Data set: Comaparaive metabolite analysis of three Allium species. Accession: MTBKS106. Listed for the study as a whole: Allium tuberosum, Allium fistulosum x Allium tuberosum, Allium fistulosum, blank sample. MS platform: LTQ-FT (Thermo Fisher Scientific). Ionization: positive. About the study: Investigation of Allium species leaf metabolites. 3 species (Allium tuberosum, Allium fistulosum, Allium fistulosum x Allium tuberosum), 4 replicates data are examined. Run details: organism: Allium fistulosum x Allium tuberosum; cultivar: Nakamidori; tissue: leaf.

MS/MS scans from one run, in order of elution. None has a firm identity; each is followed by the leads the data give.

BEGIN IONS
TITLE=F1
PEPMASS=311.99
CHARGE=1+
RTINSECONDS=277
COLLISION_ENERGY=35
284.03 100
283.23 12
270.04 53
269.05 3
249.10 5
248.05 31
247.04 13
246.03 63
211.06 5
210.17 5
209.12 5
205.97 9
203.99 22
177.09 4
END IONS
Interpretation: Reads as inorganic or metal-containing ion. This scan alone may not settle the call. Confidence 0.78.

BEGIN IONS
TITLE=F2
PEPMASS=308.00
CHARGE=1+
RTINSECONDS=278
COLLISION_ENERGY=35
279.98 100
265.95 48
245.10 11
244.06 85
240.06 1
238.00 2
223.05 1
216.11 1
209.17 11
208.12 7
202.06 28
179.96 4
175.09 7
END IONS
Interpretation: Reads as inorganic or metal-containing ion. This scan alone may not settle the call. Confidence 0.78.

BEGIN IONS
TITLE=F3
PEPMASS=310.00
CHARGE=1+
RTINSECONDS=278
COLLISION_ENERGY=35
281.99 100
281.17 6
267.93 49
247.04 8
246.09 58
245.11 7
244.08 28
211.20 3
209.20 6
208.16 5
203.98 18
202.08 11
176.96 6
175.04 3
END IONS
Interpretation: Reads as inorganic or metal-containing ion. This scan alone may not settle the call. Confidence 0.78.

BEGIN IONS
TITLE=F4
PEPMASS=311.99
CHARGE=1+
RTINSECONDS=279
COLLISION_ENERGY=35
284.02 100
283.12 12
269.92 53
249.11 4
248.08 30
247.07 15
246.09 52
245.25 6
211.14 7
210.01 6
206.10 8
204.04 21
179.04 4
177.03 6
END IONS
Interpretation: Reads as inorganic or metal-containing ion. This scan alone may not settle the call. Confidence 0.78.

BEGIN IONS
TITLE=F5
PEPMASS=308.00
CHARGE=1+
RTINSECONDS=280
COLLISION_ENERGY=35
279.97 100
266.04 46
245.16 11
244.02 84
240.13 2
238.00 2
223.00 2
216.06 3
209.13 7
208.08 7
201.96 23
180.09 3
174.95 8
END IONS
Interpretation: Reads as inorganic or metal-containing ion. This scan alone may not settle the call. Confidence 0.78.

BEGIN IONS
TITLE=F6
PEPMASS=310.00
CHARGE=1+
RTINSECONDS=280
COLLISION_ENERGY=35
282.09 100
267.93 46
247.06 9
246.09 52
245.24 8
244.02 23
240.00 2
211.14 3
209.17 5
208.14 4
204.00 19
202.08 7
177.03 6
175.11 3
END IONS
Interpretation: Reads as inorganic or metal-containing ion. This scan alone may not settle the call. Confidence 0.78.

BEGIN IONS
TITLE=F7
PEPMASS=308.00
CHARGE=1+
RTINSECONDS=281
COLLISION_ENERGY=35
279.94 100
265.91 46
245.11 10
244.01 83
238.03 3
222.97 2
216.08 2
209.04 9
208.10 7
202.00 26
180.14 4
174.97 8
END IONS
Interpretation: Reads as inorganic or metal-containing ion. This scan alone may not settle the call. Confidence 0.78.

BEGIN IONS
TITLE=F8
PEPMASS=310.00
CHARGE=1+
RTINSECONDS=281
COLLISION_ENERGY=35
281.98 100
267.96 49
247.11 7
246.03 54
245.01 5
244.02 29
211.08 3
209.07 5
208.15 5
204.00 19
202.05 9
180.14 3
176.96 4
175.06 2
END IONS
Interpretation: Reads as inorganic or metal-containing ion. This scan alone may not settle the call. Confidence 0.78.

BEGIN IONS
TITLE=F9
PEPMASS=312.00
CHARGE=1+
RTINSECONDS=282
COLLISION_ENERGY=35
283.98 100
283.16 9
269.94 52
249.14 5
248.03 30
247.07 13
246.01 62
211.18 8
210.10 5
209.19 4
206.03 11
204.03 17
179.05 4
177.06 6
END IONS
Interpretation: Reads as inorganic or metal-containing ion. This scan alone may not settle the call. Confidence 0.78.

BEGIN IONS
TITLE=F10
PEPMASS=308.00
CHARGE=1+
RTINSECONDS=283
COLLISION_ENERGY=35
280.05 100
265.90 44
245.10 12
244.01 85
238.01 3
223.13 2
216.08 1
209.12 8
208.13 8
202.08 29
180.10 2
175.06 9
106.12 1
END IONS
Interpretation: Reads as inorganic or metal-containing ion. This scan alone may not settle the call. Confidence 0.78.

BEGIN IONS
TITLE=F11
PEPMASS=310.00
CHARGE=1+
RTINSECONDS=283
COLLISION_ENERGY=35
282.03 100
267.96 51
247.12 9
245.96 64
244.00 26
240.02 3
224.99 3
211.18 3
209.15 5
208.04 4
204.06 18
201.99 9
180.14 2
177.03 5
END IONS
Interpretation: Reads as inorganic or metal-containing ion. This scan alone may not settle the call. Confidence 0.78.

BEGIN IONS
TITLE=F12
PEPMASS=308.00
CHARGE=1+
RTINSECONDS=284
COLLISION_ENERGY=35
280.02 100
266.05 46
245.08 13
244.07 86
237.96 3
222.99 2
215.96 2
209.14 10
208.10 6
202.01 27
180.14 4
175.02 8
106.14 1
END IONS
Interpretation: Reads as inorganic or metal-containing ion. This scan alone may not settle the call. Confidence 0.78.

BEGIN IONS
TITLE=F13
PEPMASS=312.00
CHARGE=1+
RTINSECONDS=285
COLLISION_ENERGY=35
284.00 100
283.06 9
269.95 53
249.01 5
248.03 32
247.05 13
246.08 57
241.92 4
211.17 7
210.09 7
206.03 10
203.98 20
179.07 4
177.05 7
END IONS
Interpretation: Reads as inorganic or metal-containing ion. This scan alone may not settle the call. Confidence 0.78.

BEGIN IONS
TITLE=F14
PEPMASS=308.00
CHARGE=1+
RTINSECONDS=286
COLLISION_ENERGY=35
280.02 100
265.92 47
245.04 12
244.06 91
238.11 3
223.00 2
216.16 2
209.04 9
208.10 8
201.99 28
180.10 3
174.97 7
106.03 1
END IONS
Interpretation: Reads as inorganic or metal-containing ion. This scan alone may not settle the call. Confidence 0.78.

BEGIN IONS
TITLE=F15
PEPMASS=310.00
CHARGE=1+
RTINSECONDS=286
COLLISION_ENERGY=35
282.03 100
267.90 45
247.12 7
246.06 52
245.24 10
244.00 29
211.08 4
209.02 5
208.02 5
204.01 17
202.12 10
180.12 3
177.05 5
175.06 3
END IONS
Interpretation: Reads as inorganic or metal-containing ion. This scan alone may not settle the call. Confidence 0.78.
